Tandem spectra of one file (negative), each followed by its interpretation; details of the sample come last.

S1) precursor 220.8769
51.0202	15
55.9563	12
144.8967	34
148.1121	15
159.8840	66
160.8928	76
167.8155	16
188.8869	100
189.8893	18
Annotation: Reads as inorganic or metal-containing ion. Estimated probability 0.80. The spectrum may be mixed. RT 5.7 min. CE 21.5.

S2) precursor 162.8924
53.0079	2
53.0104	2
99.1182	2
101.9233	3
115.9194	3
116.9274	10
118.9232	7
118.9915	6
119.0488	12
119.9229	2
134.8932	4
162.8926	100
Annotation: Reads as inorganic or metal-containing ion. Estimated probability 0.80. The spectrum may be mixed. RT 5.7 min. CE 21.5.

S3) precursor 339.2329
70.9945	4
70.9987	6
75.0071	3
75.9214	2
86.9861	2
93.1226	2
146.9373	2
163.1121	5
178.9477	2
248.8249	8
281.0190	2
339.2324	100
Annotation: Composition C23H31O2-; not identified further. This scan alone may not settle the call. RT 5.7 min. CE 21.5.

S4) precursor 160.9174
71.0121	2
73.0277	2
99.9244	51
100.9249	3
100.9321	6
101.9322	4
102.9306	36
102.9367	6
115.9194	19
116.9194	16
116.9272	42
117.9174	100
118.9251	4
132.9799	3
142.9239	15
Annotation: Reads as inorganic or metal-containing ion. Estimated probability 0.80. The spectrum may be mixed. RT 5.7 min. CE 21.5.

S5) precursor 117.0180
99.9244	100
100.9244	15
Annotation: Reads as inorganic or metal-containing ion. This scan alone may not settle the call. Estimated probability 0.78. The spectrum may be mixed. RT 5.7 min. CE 21.5.

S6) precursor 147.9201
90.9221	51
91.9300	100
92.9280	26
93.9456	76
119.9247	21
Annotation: Reads as inorganic or metal-containing ion. Estimated probability 0.80. RT 5.7 min. CE 21.5.

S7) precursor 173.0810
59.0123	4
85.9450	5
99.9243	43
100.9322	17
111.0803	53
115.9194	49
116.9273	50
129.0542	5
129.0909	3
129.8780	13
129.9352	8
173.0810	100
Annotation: Reads as inorganic or metal-containing ion. Estimated probability 0.80. RT 5.7 min. CE 21.5.

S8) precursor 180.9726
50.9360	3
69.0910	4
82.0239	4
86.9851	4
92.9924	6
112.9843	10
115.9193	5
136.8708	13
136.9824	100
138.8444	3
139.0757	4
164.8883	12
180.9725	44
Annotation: Reads as inorganic or metal-containing ion. Estimated probability 0.80. RT 5.7 min. CE 21.5.

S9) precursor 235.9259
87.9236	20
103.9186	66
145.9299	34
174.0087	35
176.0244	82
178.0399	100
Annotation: Reads as inorganic or metal-containing ion. This scan alone may not settle the call. Estimated probability 0.78. RT 5.7 min. CE 21.5.

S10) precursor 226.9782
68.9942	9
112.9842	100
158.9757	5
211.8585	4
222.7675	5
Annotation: Reads as inorganic or metal-containing ion. This scan alone may not settle the call. Estimated probability 0.78. RT 5.7 min. CE 21.5.

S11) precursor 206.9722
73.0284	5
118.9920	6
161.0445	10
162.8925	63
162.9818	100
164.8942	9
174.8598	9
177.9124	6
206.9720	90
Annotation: Reads as inorganic or metal-containing ion. Estimated probability 0.80. The spectrum may be mixed. RT 5.7 min. CE 21.5.

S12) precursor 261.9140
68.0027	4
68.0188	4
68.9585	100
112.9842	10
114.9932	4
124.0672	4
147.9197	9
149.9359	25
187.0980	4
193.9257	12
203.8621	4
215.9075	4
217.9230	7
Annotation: Reads as inorganic or metal-containing ion. This scan alone may not settle the call. Estimated probability 0.78. RT 5.7 min. CE 21.5.

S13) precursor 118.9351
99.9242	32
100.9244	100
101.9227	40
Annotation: Reads as inorganic or metal-containing ion. This scan alone may not settle the call. Estimated probability 0.78. The spectrum may be mixed. RT 5.7 min. CE 21.5.

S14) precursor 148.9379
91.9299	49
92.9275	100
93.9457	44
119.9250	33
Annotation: Reads as inorganic or metal-containing ion. Estimated probability 0.80. The spectrum may be mixed. RT 5.7 min. CE 21.5.

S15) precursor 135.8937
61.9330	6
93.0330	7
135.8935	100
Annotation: Reads as inorganic or metal-containing ion. This scan alone may not settle the call. Estimated probability 0.78. RT 5.7 min. CE 21.5.

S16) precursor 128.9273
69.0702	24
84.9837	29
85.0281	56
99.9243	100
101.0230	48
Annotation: Reads as inorganic or metal-containing ion. This scan alone may not settle the call. Estimated probability 0.78. The spectrum may be mixed. RT 5.7 min. CE 21.5.

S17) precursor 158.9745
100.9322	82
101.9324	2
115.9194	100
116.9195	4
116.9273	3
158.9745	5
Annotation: Reads as inorganic or metal-containing ion. Estimated probability 0.80. RT 5.7 min. CE 21.5.

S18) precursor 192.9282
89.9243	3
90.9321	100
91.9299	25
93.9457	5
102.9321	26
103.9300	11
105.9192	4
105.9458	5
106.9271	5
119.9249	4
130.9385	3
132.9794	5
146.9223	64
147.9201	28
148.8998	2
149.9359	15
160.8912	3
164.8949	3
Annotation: Reads as inorganic or metal-containing ion. Estimated probability 0.80. RT 5.8 min. CE 21.5.

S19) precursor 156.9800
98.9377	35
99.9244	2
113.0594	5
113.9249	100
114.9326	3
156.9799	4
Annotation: Reads as inorganic or metal-containing ion. Estimated probability 0.80. RT 5.8 min. CE 21.5.

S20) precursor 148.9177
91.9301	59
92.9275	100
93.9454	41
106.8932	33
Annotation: Reads as inorganic or metal-containing ion. Estimated probability 0.65. RT 5.8 min. CE 21.5.

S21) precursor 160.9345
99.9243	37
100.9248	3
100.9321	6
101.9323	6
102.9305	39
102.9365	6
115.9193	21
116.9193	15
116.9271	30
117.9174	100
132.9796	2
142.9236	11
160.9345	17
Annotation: Reads as inorganic or metal-containing ion. Estimated probability 0.80. The spectrum may be mixed. RT 5.8 min. CE 21.5.

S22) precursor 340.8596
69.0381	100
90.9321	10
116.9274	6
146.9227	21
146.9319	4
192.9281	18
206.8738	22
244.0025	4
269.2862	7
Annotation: Reads as inorganic or metal-containing ion. This scan alone may not settle the call. Estimated probability 0.78. The spectrum may be mixed. RT 5.8 min. CE 21.5.

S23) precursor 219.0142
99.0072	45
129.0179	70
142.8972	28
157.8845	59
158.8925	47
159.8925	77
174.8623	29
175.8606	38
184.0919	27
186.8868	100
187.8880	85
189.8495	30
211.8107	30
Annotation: Reads as inorganic or metal-containing ion. Estimated probability 0.80. The spectrum may be mixed. RT 5.8 min. CE 21.5.

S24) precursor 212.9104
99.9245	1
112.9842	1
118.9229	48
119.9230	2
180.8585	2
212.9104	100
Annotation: Reads as inorganic or metal-containing ion. Estimated probability 0.80. RT 5.8 min. CE 21.5.

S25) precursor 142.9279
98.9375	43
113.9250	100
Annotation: Reads as inorganic or metal-containing ion. This scan alone may not settle the call. Estimated probability 0.78. RT 5.8 min. CE 21.5.

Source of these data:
Source: Solanum lycopersicum
Acquired on: Thermo Q Exactive Plus Orbitrap
Sample metadata: method: C30 reversed phase, negative mode; strain: Moneymaker; treatment: control (no waterlogging); material: roots; extract: isopropanol/chloroform/methanol lipid extraction
Title: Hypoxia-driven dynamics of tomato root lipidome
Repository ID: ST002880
